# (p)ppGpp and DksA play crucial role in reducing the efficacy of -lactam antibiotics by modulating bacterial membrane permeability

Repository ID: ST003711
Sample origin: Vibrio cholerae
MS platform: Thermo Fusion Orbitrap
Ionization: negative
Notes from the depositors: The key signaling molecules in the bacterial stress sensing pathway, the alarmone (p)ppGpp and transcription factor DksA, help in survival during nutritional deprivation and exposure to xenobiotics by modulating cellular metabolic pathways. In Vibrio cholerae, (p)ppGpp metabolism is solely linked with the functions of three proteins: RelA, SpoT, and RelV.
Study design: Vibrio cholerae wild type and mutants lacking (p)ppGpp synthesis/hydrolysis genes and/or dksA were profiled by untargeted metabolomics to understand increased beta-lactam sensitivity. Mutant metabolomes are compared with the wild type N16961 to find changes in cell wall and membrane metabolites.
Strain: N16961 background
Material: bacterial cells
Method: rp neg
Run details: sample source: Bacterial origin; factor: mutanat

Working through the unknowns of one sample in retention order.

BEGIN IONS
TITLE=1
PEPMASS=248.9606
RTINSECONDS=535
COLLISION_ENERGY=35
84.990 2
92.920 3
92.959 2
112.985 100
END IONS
Reads as inorganic or metal-containing ion. Confidence 0.65.

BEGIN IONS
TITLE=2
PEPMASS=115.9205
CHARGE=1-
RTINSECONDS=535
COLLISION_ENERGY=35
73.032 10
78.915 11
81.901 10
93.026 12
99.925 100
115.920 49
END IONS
Reads as inorganic or metal-containing ion. Confidence 0.65.

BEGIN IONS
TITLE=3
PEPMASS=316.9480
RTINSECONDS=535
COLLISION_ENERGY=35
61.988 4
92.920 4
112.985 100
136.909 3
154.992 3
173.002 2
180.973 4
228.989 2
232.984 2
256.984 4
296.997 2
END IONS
Reads as inorganic or metal-containing ion. Confidence 0.80.

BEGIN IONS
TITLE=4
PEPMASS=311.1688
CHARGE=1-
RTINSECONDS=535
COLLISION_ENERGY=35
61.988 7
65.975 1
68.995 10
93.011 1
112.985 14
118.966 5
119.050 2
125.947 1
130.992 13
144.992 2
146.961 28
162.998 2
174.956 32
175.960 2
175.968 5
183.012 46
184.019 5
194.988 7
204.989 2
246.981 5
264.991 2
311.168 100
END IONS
Tentative composition C17H27O3S-. The call may need more than this one scan.

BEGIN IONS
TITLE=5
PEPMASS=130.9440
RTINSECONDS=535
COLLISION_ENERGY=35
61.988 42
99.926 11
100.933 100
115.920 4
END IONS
Reads as inorganic or metal-containing ion. Confidence 0.80.

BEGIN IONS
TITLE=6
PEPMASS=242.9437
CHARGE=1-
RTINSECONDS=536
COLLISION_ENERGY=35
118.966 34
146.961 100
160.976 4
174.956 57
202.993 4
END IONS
Reads as inorganic or metal-containing ion. This scan alone may not settle the call. Confidence 0.78.

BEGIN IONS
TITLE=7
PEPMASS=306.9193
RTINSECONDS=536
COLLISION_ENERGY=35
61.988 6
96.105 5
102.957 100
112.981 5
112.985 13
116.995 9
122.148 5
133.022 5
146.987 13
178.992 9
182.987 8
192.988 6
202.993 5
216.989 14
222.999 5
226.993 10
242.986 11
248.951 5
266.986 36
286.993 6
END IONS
Reads as salt cluster ion (C4H4O8ClNa4-). Confidence 0.85. The spectrum may be mixed.

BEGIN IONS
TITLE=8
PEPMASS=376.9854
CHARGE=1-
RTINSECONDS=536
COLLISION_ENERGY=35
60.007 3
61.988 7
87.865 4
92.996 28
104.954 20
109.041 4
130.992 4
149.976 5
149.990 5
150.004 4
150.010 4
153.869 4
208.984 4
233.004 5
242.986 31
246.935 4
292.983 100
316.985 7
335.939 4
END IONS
Reads as inorganic or metal-containing ion. Confidence 0.80.
